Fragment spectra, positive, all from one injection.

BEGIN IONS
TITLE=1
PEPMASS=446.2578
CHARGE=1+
67.055 24 C5H7+
69.070 26 C5H9+
81.070 26 C6H9+
93.070 15 C7H9+
95.086 28 C7H11+
109.101 60 C8H13+
119.086 15 C9H11+
124.076 100 C7H10NO+
139.112 40 C9H15O+
140.107 46 C8H14NO+
151.076 17 C9H11O2+
151.112 19 C10H15O+
155.107 80 C9H15O2+
170.100 14 C9H16NS+
173.117 71 C9H17O3+
187.133 53 C10H19O3+
216.106 46 C10H18NO2S+
240.105 14 C12H18NO2S+
253.191 15
275.201 15 C18H27O2+ (loss of C4H13NO4S)
307.227 48 C19H31O3+ (loss of C3H9NO3S)
318.137 16 C14H24NO5S+ (loss of C8H16O)
END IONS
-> Ion C22H40NO6S+, likely [M+H]+ of C22H39NO6S; structure open. A better scan would help confirm this. (p = 0.77). Observed at 3.9 min.

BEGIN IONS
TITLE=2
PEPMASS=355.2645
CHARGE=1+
81.070 30 C6H9+
85.029 16 C4H5O2+
93.070 21 C7H9+
95.049 25 C6H7O+
95.086 36 C7H11+
105.070 21 C8H9+
107.086 29 C8H11+
109.065 26 C7H9O+
109.101 23 C8H13+
119.086 20 C9H11+
121.101 23
123.117 13 C9H15+
131.086 17 C10H11+
133.101 21 C10H13+
135.117 15 C10H15+
145.101 19 C11H13+
147.117 21 C11H15+
159.117 18 C12H15+ (loss of C12H20O2)
179.034 47
213.164 13 C16H21+ (loss of C8H14O2)
219.175 27 C15H23O+ (loss of C9H12O)
355.264 100 precursor
END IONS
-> The ion is C24H35O2+. (p = 0.94). Observed at 3.9 min.

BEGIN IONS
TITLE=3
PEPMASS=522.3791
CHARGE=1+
81.070 32 C6H9+
86.097 100 C5H12N+
95.086 35 C7H11+
107.086 41 C8H11+
109.101 36 C8H13+
116.071 24 C5H10NO2+
119.086 32 C9H11+
120.081 29 C8H10N+
121.101 28
122.027 51
129.066 33
130.050 44 C5H8NO3+
132.102 85 C6H14NO2+
133.101 29 C10H13+
135.117 27 C10H15+
145.101 33 C11H13+
147.076 44
147.117 25 C11H15+
149.096 24 C10H13O+
165.091 67 C10H13O2+
191.107 27 C12H15O2+
205.122 26 C13H17O2+
END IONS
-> Tentative composition C30H52NO6+. Class: Steroids and steroid derivatives. (p = 0.80). Observed at 4.0 min.

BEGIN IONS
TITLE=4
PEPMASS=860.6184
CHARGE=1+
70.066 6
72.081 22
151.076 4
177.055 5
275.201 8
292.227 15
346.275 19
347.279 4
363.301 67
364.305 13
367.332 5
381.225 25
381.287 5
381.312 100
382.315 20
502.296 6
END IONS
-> Small ions: 72.081 C4H10N+, 70.066 C4H8N+. Observed at 4.0 min.

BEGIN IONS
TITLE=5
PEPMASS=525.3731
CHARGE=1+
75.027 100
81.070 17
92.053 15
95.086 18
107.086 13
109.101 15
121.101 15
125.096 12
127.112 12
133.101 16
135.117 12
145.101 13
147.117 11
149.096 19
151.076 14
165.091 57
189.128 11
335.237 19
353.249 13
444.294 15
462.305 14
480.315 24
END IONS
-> Mass differences fit C2H7N to 480.315. Small ions: 165.091 C10H13O2+, 151.076 C9H11O2+, 149.096 C10H13O+, 147.117 C11H15+, 145.101 C11H13+, 135.117 C10H15+, 133.101 C10H13+, 127.112 C8H15O+, 125.096 C8H13O+, 109.101 C8H13+, 107.086 C8H11+, 95.086 C7H11+, 81.070 C6H9+. Tentative formulas, best first: C29H53N2O4S+ (96% of fragment height). Observed at 4.0 min.

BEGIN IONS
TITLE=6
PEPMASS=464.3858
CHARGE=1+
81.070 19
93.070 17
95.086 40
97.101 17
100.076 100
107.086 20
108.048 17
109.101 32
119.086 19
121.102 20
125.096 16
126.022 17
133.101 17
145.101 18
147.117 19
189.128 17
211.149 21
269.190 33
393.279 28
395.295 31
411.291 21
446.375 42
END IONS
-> Mass differences fit H2O to 446.375. Tentative formulas, best first: C27H50N3O3+ (71% of fragment height). The first would be C27H49N3O3 as [M+H]+. If C27H50N3O3+: fragments: 446.375 C27H48N3O2+, 211.149 C16H19+, 189.128 C13H17O+, 147.117 C11H15+, 145.101 C11H13+, 133.101 C10H13+, 125.096 C8H13O+, 119.086 C9H11+, 109.101 C8H13+, 107.086 C8H11+, 100.076 C5H10NO+, 97.101 C7H13+, 95.086 C7H11+, 93.070 C7H9+, 81.070 C6H9+. Observed at 4.1 min.

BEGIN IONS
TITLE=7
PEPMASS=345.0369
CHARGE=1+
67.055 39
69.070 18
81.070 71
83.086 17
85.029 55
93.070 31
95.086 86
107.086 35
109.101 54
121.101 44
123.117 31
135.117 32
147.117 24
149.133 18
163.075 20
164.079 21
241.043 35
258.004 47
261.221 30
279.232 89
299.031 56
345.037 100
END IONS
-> Ion C16H13N2O3S2+, likely [M+H]+ of C16H12N2O3S2; structure open. Observed at 4.2 min.

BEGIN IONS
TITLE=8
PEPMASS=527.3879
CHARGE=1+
75.027 100 C3H7S+
81.070 4 C6H9+
92.053 18 C3H10NS+
159.117 5 C12H15+
174.095 12 C8H16NOS+
199.148 5 C15H19+
209.133 11
213.164 9 C16H21+
227.143 7 C16H19O+
227.180 6 C17H23+
319.242 12 C16H35N2O2S+
337.253 23 C16H37N2O3S+ (loss of C13H18O)
338.257 6
428.299 50 C27H42NOS+ (loss of C2H13NO3)
429.302 13
446.310 13 C27H44NO2S+ (loss of C2H11NO2)
447.313 4
464.320 5 C27H46NO3S+ (loss of C2H9NO)
482.331 6 C27H48NO4S+ (loss of C2H7N)
END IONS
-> Ion C29H55N2O4S+, likely [M+NH4]+ of C29H51NO4S; structure open. Class: Steroids and steroid derivatives. (p = 0.73). Observed at 4.2 min.

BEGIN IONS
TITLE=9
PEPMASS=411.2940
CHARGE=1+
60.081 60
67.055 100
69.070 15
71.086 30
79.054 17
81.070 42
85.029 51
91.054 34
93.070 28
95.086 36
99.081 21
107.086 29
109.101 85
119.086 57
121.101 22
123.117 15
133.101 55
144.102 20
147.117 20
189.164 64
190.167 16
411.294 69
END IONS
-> Small ions: 147.117 C11H15+, 144.102 C7H14NO2+, 133.101 C10H13+, 123.117 C9H15+, 119.086 C9H11+, 109.101 C8H13+, 107.086 C8H11+, 99.081 C6H11O+, 95.086 C7H11+, 93.070 C7H9+, 91.054 C7H7+, 85.029 C4H5O2+, 81.070 C6H9+, 79.054 C6H7+, 71.086 C5H11+, 69.070 C5H9+, 67.055 C5H7+, 60.081 C3H10N+. Observed at 4.3 min.

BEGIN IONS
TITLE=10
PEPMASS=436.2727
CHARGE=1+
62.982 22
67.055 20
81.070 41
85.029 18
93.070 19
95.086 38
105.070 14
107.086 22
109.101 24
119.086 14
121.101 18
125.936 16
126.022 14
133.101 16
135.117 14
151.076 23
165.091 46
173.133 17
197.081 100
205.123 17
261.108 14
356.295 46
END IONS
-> Small ions: 173.133 C13H17+, 165.091 C10H13O2+, 151.076 C9H11O2+, 135.117 C10H15+, 133.101 C10H13+, 119.086 C9H11+, 109.101 C8H13+, 107.086 C8H11+, 105.070 C8H9+, 95.086 C7H11+, 93.070 C7H9+, 85.029 C4H5O2+, 81.070 C6H9+, 67.055 C5H7+. Observed at 4.3 min.

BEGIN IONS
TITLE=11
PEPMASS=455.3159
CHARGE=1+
81.070 9 C6H9+
93.070 8 C7H9+
95.086 10 C7H11+
105.070 6 C8H9+
107.086 14 C8H11+
109.101 16 C8H13+
119.086 10 C9H11+
121.101 11
125.096 9 C8H13O+
127.112 7 C8H15O+
133.101 15 C10H13+
143.107 6 C8H15O2+
145.101 7 C11H13+
147.117 10 C11H15+
149.096 13 C10H13O+
159.117 9 C12H15+
165.091 100 C10H13O2+
166.095 11
173.133 5 C13H17+
203.107 7 C13H15O2+
205.123 34 C13H17O2+
243.138 6 C16H19O2+
END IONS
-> Tentatively 13'-carboxy-alpha-tocotrienol, CC(=CCCC(C)=CCCC1(C)CCc2c(C)c(O)c(C)c(C)c2O1)CCC=C(C)C(=O)O or a related isomer (C29H42O4, [M+H]+). (p = 0.51). Observed at 4.4 min.
Chance of each structure for C29H42O4 [M+H]+: 13'-carboxy-alpha-tocotrienol, CC(=CCCC(C)=CCCC1(C)CCc2c(C)c(O)c(C)c(C)c2O1)CCC=C(C)C(=O)O 19%; CC(=CCCC1(C)CCc2cc(O)c(C)c(C)c2O1)CCC=C(C)CC(C)C=C(C)C(=O)O 7%; not listed 74%

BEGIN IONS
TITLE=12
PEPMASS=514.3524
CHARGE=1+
71.050 13 C4H7O+
81.070 32 C6H9+
93.070 17 C7H9+
95.086 43 C7H11+
97.065 13 C6H9O+
107.086 25 C8H11+
109.101 19 C8H13+
119.086 26 C9H11+
121.101 31
126.022 31
133.101 16 C10H13+
135.117 16 C10H15+
137.060 12 C8H9O2+
149.097 20 C10H13O+
151.075 14 C9H11O2+
151.112 13 C10H15O+
159.117 13 C12H15+
161.133 13 C12H17+
173.133 12 C13H17+
225.110 13
339.117 27
514.354 100 precursor
END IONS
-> Tentative composition C31H48NO5+. This ion alone may not settle the call. (p = 0.63). Observed at 4.4 min.

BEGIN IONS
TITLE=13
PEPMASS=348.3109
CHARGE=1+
67.055 48 C5H7+
69.070 29 C5H9+
79.054 34 C6H7+
81.070 96 C6H9+
83.086 41 C6H11+
89.060 32
91.054 52 C7H7+
93.070 37 C7H9+
95.086 100 C7H11+
107.086 36 C8H11+
109.101 59 C8H13+
121.101 48
123.117 37 C9H15+
131.086 30 C10H11+
133.101 51 C10H13+
145.101 28 C11H13+
147.117 42 C11H15+
149.133 28 C11H17+ (loss of C8H25NO4)
151.097 38 C6H15O4+ (loss of C13H27N)
217.195 24 C16H25+ (loss of C3H17NO4)
279.232 64
331.188 39
END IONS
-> Tentative composition C19H42NO4+. (p = 0.59). Observed at 4.5 min.

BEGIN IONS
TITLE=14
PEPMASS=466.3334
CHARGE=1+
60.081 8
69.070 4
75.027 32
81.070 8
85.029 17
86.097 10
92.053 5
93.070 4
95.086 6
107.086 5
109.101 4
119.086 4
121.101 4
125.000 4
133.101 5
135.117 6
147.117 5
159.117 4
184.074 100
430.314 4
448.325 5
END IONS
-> Small ions: 147.117 C11H15+, 135.117 C10H15+, 107.086 C8H11+, 95.086 C7H11+, 86.097 C5H12N+, 85.029 C4H5O2+, 81.070 C6H9+, 60.081 C3H10N+. Tentative formulas, best first: C25H49NNaO3S+ (93% of fragment height). Observed at 4.5 min.

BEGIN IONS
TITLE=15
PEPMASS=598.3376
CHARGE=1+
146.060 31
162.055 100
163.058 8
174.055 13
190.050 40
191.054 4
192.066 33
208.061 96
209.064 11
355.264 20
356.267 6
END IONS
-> No confident match or formula. Observed at 4.6 min.

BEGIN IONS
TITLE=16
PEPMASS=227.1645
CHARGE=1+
55.055 34 C4H7+ (loss of C9H16O3)
67.055 92 C5H7+ (loss of C8H16O3)
69.070 34 C5H9+ (loss of C8H14O3)
79.055 25 C6H7+ (loss of C7H16O3)
81.070 96 C6H9+ (loss of C7H14O3)
83.086 59 C6H11+ (loss of C7H12O3)
85.065 25 C5H9O+ (loss of C8H14O2)
90.977 100
93.070 69 C7H9+ (loss of C6H14O3)
95.086 68 C7H11+ (loss of C6H12O3)
97.065 22 C6H9O+ (loss of C7H14O2)
107.086 46 C8H11+ (loss of C5H12O3)
109.101 45 C8H13+ (loss of C5H10O3)
121.101 47
133.102 36 C10H13+ (loss of C3H10O3)
135.117 54 C10H15+ (loss of C3H8O3)
149.133 67 C11H17+ (loss of C2H6O3)
151.148 22 C11H19+ (loss of C2H4O3)
159.117 42 C12H15+ (loss of CH8O3)
175.148 34
191.179 24
195.138 25 C12H19O2+ (loss of CH4O)
END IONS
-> Ion C13H23O3+, likely [M+H]+ of C13H22O3; structure open. (p = 0.75). Observed at 4.6 min.

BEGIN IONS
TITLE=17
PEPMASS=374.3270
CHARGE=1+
67.055 46 C5H7+
69.070 26 C5H9+
81.070 100 C6H9+
83.086 35 C6H11+
85.029 31 C4H5O2+
91.054 35 C7H7+
93.070 39 C7H9+
95.086 89 C7H11+
107.086 33 C8H11+
109.101 58 C8H13+
118.050 57
121.101 47
135.117 29 C10H15+
147.117 31 C11H15+
149.133 30 C11H17+
159.117 31 C12H15+
161.133 28 C12H17+
173.117 35 C9H17O3+
187.133 26 C10H19O3+ (loss of C11H25NO)
193.123 31 C12H17O2+ (loss of C9H27NO2)
275.201 38
295.227 34
END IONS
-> Tentative composition C21H44NO4+. (p = 0.69). Observed at 4.7 min.

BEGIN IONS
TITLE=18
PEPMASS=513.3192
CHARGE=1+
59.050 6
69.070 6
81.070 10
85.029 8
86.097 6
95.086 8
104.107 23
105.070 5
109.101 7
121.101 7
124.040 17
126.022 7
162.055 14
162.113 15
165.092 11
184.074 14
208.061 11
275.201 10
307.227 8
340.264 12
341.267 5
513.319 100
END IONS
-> Small ions: 165.092 C10H13O2+, 162.113 C7H16NO3+, 124.040 C6H6NO2+, 109.101 C8H13+, 105.070 C8H9+, 104.107 C5H14NO+, 95.086 C7H11+, 86.097 C5H12N+, 85.029 C4H5O2+, 81.070 C6H9+, 69.070 C5H9+, 59.050 C3H7O+. Observed at 4.7 min.

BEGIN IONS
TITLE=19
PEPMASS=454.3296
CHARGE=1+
60.081 4 C3H10N+
86.097 11 C5H12N+
104.107 100 C5H14NO+
105.110 6
123.117 13 C9H15+
125.000 6 C2H6O4P+
165.091 17 C10H13O2+
184.074 11 C5H15NO4P+
205.123 6 C13H17O2+
454.330 7 precursor
END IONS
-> Likely the lipid LPC O-14:0 (C22H48NO6P, [M+H]+). (p = 0.81). Observed at 4.7 min.

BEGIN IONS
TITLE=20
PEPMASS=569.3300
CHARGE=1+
69.070 10 C5H9+
81.070 23 C6H9+
84.081 14 C5H10N+
93.070 10 C7H9+
95.086 24 C7H11+
107.086 16 C8H11+
109.101 12 C8H13+
119.086 16 C9H11+
120.081 91 C8H10N+
121.101 13
135.117 10 C10H15+
149.133 10 C11H17+
159.117 13 C12H15+
180.102 100 C10H14NO2+
184.074 18 C9H12O4+•
227.143 11 C16H19O+
275.074 57 C7H11N6O6+
277.090 21 C7H13N6O6+
319.242 22
337.253 30
516.348 11
569.330 22 precursor
END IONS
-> Tentative composition C26H45N6O8+. This spectrum alone may not be enough to confirm it. (p = 0.59). Observed at 4.7 min.

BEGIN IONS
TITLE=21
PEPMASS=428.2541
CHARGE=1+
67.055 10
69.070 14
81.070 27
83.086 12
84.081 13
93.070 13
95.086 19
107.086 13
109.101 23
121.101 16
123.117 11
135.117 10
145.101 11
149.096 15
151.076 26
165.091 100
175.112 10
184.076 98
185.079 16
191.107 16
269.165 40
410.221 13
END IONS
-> Small ions: 165.091 C10H13O2+, 151.076 C9H11O2+, 149.096 C10H13O+, 145.101 C11H13+, 135.117 C10H15+, 123.117 C9H15+, 109.101 C8H13+, 107.086 C8H11+, 95.086 C7H11+, 93.070 C7H9+, 84.081 C5H10N+, 83.086 C6H11+, 81.070 C6H9+, 69.070 C5H9+, 67.055 C5H7+. Tentative formulas, best first: C24H34N3O4+ (100% of fragment height); C20H40NNaO5P+ (96% of fragment height). Observed at 4.8 min.

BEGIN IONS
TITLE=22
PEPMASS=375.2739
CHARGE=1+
67.055 49 C5H7+
71.049 50 C4H7O+
81.070 70 C6H9+
93.070 35 C7H9+
95.086 51 C7H11+
97.101 25 C7H13+
107.086 32 C8H11+
109.101 74 C8H13+
119.086 24 C9H11+
121.101 41
125.096 33 C8H13O+
133.101 33 C10H13+
135.117 29 C10H15+
147.117 27 C11H15+
155.107 82 C9H15O2+
159.117 31 C12H15+
173.117 71 C9H17O3+
177.128 31 C12H17O+ (loss of C8H22O5)
187.133 76 C10H19O3+ (loss of C10H20O3)
203.128 28 C10H19O4+ (loss of C10H20O2)
275.201 100 C18H27O2+ (loss of C2H12O4)
293.211 81 C18H29O3+ (loss of C2H10O3)
END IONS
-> Tentative composition C20H39O6+. This ion alone may not settle the call. (p = 0.82). Observed at 4.8 min.

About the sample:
Source: Mus musculus
Acquired on: Q Exactive
Study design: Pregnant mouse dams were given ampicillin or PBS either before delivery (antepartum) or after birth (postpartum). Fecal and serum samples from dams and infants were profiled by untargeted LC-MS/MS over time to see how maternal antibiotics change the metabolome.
Method: C18 positive mode DDA Q Exactive
Material: feces
Project: Maternal Infant Mouse Antibiotics
